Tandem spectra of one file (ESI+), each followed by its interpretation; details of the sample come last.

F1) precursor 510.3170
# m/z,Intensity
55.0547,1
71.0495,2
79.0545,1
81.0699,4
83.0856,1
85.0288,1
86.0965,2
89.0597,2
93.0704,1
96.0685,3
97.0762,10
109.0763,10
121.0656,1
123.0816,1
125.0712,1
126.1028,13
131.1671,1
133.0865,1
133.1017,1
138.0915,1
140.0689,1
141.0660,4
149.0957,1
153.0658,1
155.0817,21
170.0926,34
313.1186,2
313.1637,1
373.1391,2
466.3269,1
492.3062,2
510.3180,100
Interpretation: Candidate ion formulas, none certain: C26H44N3O7+ (score 0.52, explains 91%). The first would be C26H43N3O7 as [M+H]+. If C26H44N3O7+: peaks explained: 492.3062 C26H42N3O6+, 170.0926 C7H12N3O2+, 155.0817 C7H11N2O2+, 153.0658 C7H9N2O2+, 141.0660 C6H9N2O2+, 133.1017 C10H13+, 126.1028 C6H12N3+, 109.0763 C6H9N2+, 97.0762 C5H9N2+, 86.0965 C5H12N+, 81.0699 C6H9+, 71.0495 C4H7O+. Retention time: 2.6 min.

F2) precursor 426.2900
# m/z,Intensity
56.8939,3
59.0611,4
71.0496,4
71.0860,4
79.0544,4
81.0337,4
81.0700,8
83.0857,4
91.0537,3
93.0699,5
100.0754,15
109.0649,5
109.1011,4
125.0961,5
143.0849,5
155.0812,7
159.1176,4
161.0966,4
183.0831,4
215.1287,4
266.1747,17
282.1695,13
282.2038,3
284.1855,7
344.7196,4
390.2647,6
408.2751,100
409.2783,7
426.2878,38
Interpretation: Small ions: 109.0649 C7H9O+, 81.0700 C6H9+. Retention time: 2.7 min.

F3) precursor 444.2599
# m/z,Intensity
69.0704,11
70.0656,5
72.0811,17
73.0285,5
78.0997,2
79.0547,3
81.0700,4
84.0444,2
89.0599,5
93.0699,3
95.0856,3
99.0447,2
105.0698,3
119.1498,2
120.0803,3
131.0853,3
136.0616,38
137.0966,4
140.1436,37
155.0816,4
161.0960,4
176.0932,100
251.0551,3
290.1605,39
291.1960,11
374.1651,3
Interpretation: Small ions: 140.1436 C9H18N+, 89.0599 C4H9O2+, 72.0811 C4H10N+, 69.0704 C5H9+. Retention time: 2.7 min.

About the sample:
Source given for the study: environmental samples
Acquired on: Q Exactive
Study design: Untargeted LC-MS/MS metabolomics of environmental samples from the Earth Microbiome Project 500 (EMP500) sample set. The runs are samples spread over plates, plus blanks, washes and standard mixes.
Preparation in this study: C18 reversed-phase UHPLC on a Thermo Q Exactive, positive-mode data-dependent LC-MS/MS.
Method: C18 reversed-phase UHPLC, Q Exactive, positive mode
Study: EMP 500 Metabolomics
Accession: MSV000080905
